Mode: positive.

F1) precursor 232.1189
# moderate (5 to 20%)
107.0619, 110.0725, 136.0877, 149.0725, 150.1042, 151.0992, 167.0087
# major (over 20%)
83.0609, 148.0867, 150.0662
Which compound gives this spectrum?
Tentative composition C11H14N5O+. This ion alone may not settle the call. Confidence 0.78. tR 7.5 min.
Assigned peaks: 150.0662 C7H8N3O+ loss of C4H6N2 | 148.0867 C8H10N3+ loss of C3H4N2O | 136.0877 C7H10N3+ loss of C4H4N2O | 110.0725 C5H8N3+ | 83.0609 C4H7N2+

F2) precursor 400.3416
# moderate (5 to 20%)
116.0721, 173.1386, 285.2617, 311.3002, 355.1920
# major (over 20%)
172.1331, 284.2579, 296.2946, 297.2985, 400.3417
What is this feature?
Tentative formulas, best first: C23H46NO4+, score 0.78. Under C23H46NO4+: main product ions: 296.2946 C19H38NO+, 284.2579 C17H34NO2+, 172.1331 C9H18NO2+. tR 5.1 min.

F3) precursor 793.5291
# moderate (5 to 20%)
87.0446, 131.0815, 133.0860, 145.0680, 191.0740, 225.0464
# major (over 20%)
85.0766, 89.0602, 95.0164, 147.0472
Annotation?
Small ions: 131.0815 C5H11N2O2+, 89.0602 C4H9O2+, 87.0446 C4H7O2+, 85.0766 C4H9N2+. Possible markers: 89.0602 (polyethylene glycol unit). tR 6.1 min.

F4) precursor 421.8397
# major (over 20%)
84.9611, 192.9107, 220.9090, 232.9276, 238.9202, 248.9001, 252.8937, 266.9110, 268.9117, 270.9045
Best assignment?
Reads as inorganic or metal-containing ion. Confidence 0.80. tR 7.9 min.

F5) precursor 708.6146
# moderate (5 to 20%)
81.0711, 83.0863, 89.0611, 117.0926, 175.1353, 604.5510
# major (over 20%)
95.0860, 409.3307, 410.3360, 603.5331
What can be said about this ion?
Tentative composition C43H82NO6+. tR 6.6 min.
Assigned peaks: 604.5510 C35H74NO6+ | 409.3307 C25H45O4+ | 175.1353 C12H17N+• | 95.0860 C7H11+ | 83.0863 C6H11+ | 81.0711 C6H9+

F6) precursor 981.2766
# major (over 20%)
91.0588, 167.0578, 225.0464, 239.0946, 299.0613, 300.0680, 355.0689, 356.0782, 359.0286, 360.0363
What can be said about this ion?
Reads as siloxane background ion. Confidence 0.95. tR 7.3 min.

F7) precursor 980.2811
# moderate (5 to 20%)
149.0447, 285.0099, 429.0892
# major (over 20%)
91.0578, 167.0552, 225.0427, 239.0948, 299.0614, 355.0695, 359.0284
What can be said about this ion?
Reads as siloxane background ion. Confidence 0.95. tR 6.8 min.

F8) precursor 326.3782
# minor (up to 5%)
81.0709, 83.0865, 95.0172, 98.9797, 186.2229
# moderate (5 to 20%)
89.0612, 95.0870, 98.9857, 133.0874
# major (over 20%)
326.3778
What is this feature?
Tentative composition C22H48N+. tR 5.1 min.

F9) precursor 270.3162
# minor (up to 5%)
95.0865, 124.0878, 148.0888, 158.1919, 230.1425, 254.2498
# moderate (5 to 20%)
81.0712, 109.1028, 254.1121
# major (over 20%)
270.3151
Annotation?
Tentative composition C18H40N+. A better scan would help confirm this. tR 5.1 min.

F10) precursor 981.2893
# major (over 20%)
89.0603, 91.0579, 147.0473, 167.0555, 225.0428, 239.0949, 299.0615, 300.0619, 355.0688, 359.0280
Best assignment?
Reads as siloxane background ion. Confidence 0.95. tR 6.3 min.

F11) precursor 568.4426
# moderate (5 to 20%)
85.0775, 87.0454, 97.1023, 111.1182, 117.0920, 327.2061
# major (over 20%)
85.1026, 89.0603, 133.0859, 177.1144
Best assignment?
Small ions: 117.0920 C6H13O2+, 89.0603 C4H9O2+. Possible markers: 89.0603 (polyethylene glycol unit). tR 5.9 min.

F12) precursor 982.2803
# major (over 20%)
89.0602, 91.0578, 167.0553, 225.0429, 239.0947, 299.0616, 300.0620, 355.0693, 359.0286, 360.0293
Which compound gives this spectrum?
Reads as siloxane background ion. Confidence 0.95. tR 6.4 min.

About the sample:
Source given for the study: environmental samples
Mass spectrometer: Q-Exactive
Preparation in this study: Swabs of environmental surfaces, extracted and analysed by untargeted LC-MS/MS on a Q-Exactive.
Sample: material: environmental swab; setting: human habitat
Dataset: MS Human Habitat Group 2
